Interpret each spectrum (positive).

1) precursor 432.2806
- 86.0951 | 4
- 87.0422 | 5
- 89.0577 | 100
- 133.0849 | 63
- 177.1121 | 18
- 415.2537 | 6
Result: Ion formula C18H42NO10+; adduct and structure open. RT = 535 s

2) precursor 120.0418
- 65.0388 | 19 = C5H5+ (loss of H2NNaO)
- 92.0468 | 100 = C4H7NNa+ (loss of CO)
- 93.0665 | 11
- 103.0489 | 42
- 120.0418 | 85 = C5H7NNaO+ (precursor)
Result: Ion formula probably C5H7NNaO+. Estimated probability 0.55. RT = 536 s

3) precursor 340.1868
- 70.0653 | 100 = C4H8N+
- 84.0432 | 25 = C4H6NO+
- 86.0951 | 57 = C5H12N+
- 132.1009 | 35 = C6H14NO2+
- 181.0971 | 48 = C9H13N2O2+ (loss of C7H13NO3)
- 209.0920 | 38 = C10H13N2O3+ (loss of C6H13NO2)
- 229.1546 | 5 = C11H21N2O3+ (loss of C5H5NO2)
Result: [M+H]+ of C16H25N3O5; a weak lead is CCC(C)C(NC(=O)C1CCC(=O)N1)C(=O)N1CCCC1C(=O)O or something close to it. Estimated probability 0.51. RT = 537 s.
Ranked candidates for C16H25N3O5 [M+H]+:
  CCC(C)C(NC(=O)C1CCC(=O)N1)C(=O)N1CCCC1C(=O)O: 0.06
  CC(C)CC(NC(=O)C1CCCN1C(=O)C1CCC(=O)N1)C(=O)O (in silico): 0.03
  CCC(C)C(NC(=O)C1CCCN1C(=O)C1CCC(=O)N1)C(=O)O (in silico): 0.03
  something else: 0.88

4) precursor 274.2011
- 62.0603 | 100 = C2H8NO+
- 67.0544 | 9 = C5H7+
- 69.0701 | 5 = C5H9+
- 70.0289 | 12 = C3H4NO+
- 79.0542 | 8 = C6H7+ (loss of C8H21NO4)
- 81.0693 | 24 = C6H9+ (loss of C8H19NO4)
- 86.0951 | 12 = C5H12N+ (loss of C9H16O4)
- 88.0374 | 6
- 91.0516 | 8
- 93.0665 | 38
- 95.0820 | 17
- 100.0712 | 6
- 105.0653 | 5
- 107.0808 | 12
- 133.1002 | 8 = C10H13+ (loss of C4H15NO4)
- 135.1158 | 23 = C10H15+ (loss of C4H13NO4)
- 149.1325 | 15 = C11H17+ (loss of C3H11NO4)
- 159.1168 | 15 = C12H15+ (loss of C2H13NO4)
- 177.1274 | 30 = C12H17O+ (loss of C2H11NO3)
- 199.1077 | 7
- 238.1800 | 45 = C14H24NO2+ (loss of 2 H2O)
- 256.1906 | 31 = C14H26NO3+ (loss of H2O)
Result: Likely formula C14H27NO4 ([M+H]+, ion C14H28NO4+). Estimated probability 0.87. RT = 542 s

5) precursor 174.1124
- 86.0952 | 100 = C5H12N+ (loss of C3H4O3)
- 128.1051 | 18
- 132.1010 | 23 = C6H14NO2+ (loss of C2H2O)
- 172.1120 | 5
Result: Ion formula probably C8H16NO3+. The call may need more than this one scan. Estimated probability 0.73. RT = 543 s.
Ranked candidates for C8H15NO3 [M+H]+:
  N-acetyl-l-leucine, CC(=O)NC(CC(C)C)C(=O)O: 0.11
  N-Acetyl-allo-isoleucine, CCC(C)C(NC(C)=O)C(=O)O: 0.04
  something else: 0.85

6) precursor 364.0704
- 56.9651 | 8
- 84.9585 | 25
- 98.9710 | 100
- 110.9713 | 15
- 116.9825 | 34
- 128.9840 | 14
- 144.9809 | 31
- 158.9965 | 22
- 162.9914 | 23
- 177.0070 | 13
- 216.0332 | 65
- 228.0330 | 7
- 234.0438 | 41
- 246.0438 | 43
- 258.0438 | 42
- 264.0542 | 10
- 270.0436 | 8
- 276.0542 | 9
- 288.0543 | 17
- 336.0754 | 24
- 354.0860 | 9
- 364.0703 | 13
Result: Reads as metal adduct ion. Estimated probability 0.65. RT = 543 s

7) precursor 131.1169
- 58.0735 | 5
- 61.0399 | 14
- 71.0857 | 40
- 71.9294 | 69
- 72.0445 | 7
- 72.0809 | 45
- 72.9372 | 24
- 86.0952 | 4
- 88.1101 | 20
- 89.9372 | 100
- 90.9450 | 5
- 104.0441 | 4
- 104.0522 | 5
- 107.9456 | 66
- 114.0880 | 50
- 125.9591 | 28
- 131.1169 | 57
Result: Precursor loses HNCO to 88.1101. Small ions: 72.0809 C4H10N+, 72.0445 C3H6NO+, 71.0857 C5H11+. No confident formula. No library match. RT = 546 s

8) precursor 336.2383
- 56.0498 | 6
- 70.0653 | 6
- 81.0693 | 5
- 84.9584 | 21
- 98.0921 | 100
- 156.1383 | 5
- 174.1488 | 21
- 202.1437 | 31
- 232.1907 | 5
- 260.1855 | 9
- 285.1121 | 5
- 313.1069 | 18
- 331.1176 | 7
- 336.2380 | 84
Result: Ion formula C16H34NO6+; adduct and structure open. A better scan would help confirm this. Some main peaks are unassigned, so the spectrum may be mixed. RT = 550 s

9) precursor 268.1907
- 70.0653 | 100 = C4H8N+ (loss of C11H18O3)
- 136.0618 | 4
- 268.1906 | 19 = C15H26NO3+ (precursor)
Result: Likely formula C15H25NO3 ([M+H]+, ion C15H26NO3+). Estimated probability 0.82. RT = 550 s

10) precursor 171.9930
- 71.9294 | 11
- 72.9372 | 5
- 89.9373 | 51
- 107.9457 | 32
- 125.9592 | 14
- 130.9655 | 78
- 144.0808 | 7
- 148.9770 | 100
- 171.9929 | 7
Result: Reads as inorganic or metal-containing ion. Estimated probability 0.80. RT = 553 s

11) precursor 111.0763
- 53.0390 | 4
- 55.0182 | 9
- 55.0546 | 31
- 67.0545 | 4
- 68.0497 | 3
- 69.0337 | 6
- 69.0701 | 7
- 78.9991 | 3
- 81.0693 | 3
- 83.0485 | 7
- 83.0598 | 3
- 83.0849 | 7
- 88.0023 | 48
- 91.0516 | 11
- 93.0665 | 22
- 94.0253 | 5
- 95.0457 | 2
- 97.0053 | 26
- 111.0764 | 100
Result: Precursor loses H2O to 93.0665. No confident formula. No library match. RT = 555 s

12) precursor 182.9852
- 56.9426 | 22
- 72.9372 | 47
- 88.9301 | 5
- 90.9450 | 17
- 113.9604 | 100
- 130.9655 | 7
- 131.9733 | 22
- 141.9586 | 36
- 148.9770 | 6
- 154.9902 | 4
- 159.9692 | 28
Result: Reads as inorganic or metal-containing ion. Estimated probability 0.80. RT = 555 s

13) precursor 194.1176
- 58.0655 | 18 = C3H8N+ (loss of C8H8O2)
- 107.0445 | 6
- 135.0431 | 69 = C8H7O2+ (loss of C3H9N)
- 194.1177 | 100 = C11H16NO2+ (precursor)
Result: Tentatively (4-carboxyphenyl)methyl-trimethylazanium, C[N+](C)(C)Cc1ccc(C(=O)O)cc1 (C11H16NO2, [M]+). Estimated probability 0.58. RT = 556 s.
Ranked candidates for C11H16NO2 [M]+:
  (4-carboxyphenyl)methyl-trimethylazanium, C[N+](C)(C)Cc1ccc(C(=O)O)cc1: 0.58
  (3-carboxyphenyl)methyl-trimethylazanium, C[N+](C)(C)Cc1cccc(C(=O)O)c1: 0.06
  something else: 0.36

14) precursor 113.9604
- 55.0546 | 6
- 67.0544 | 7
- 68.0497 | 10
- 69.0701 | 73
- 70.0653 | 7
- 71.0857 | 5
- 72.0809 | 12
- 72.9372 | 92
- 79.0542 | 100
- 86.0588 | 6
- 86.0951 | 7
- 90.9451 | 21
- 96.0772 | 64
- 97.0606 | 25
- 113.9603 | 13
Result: No confident formula. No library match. RT = 557 s

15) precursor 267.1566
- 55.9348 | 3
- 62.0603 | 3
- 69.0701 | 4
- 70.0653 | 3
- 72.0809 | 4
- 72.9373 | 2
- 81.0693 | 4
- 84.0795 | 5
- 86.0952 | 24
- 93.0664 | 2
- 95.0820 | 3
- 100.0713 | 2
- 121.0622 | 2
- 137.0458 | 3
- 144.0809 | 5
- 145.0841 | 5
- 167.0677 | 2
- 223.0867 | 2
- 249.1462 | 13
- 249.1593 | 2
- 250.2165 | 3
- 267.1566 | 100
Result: Precursor loses H2O to 249.1462. Small ions: 81.0693 C6H9+, 72.0809 C4H10N+, 70.0653 C4H8N+, 69.0701 C5H9+. No confident formula. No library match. RT = 558 s

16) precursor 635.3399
- 70.0653 | 100 = C4H8N+
- 86.0951 | 18 = C5H12N+
- 211.1440 | 4 = C11H19N2O2+
- 217.1182 | 21
- 296.1605 | 7
- 314.1709 | 57
Result: Likely formula C30H46N6O9 ([M+H]+, ion C30H47N6O9+). Estimated probability 0.79. RT = 560 s.
Ranked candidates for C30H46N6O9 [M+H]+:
  CC(C)CC(NC(=O)C1CCCN1C(=O)C1CCC(=O)N1)C(=O)N1CCCC1C(=O)N1CCCC1C(=O)NC(C(=O)O)C(C)O (in silico): 0.12
  something else: 0.88

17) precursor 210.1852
- 53.0390 | 5 = C4H5+ (loss of C9H19NO)
- 69.0701 | 25 = C5H9+ (loss of C8H15NO)
- 70.0653 | 14 = C4H8N+ (loss of C9H16O)
- 81.0693 | 5 = C6H9+ (loss of C7H15NO)
- 82.0646 | 7 = C5H8N+ (loss of C8H16O)
- 93.0665 | 10
- 96.0773 | 16
- 100.0713 | 10
- 107.0808 | 14
- 108.0760 | 8
- 110.0924 | 11
- 119.0830 | 8
- 122.0938 | 30
- 124.1104 | 14
- 133.1003 | 7 = C10H13+ (loss of C3H11NO)
- 135.1159 | 29 = C10H15+ (loss of C3H9NO)
- 136.1122 | 9 = C9H14N+ (loss of C4H10O)
- 141.0005 | 8
- 150.1279 | 8 = C10H16N+ (loss of C3H8O)
- 175.1482 | 13 = C13H19+ (loss of H2O + NH3)
- 192.1748 | 100 = C13H22N+ (loss of H2O)
- 210.1853 | 30 = C13H24NO+ (precursor)
Result: Likely formula C13H23NO ([M+H]+, ion C13H24NO+). Estimated probability 0.80. RT = 564 s

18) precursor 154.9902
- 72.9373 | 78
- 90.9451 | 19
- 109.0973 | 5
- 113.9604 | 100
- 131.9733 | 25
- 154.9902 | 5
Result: Reads as inorganic or metal-containing ion. Estimated probability 0.80. RT = 565 s

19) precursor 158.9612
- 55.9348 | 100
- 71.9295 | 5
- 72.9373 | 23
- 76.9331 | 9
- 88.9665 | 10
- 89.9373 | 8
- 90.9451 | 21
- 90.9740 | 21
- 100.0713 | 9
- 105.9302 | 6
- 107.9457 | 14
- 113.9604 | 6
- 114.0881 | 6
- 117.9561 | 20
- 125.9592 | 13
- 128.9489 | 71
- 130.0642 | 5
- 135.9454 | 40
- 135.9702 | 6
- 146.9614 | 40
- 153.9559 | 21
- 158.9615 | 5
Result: Reads as inorganic or metal-containing ion. Estimated probability 0.80. RT = 565 s

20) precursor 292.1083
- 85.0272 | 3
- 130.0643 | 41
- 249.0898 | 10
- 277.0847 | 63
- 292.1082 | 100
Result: Likely formula C17H13N3O2 ([M+H]+, ion C17H14N3O2+). RT = 571 s

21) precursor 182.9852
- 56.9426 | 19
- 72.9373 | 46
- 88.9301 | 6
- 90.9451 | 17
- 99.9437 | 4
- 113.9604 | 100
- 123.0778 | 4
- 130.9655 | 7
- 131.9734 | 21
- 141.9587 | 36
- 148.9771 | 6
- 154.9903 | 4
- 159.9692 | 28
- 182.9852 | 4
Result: Reads as inorganic or metal-containing ion. Estimated probability 0.80. RT = 576 s

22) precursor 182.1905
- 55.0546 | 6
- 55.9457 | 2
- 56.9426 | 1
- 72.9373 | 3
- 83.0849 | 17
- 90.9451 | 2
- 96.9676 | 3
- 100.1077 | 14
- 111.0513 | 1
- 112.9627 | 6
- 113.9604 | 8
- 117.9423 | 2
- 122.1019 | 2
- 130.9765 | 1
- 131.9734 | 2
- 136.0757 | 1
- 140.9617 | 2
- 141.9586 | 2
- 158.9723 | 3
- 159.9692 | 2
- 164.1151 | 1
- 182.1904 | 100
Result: Ion formula probably C12H24N+. The call may need more than this one scan. RT = 577 s

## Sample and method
Sample origin: Caenorhabditis elegans
Acquired on: Q Exactive HF
Sample: material: spent medium (exo-metabolome); genotype: cest-33 mutant; method: positive ion mode
Data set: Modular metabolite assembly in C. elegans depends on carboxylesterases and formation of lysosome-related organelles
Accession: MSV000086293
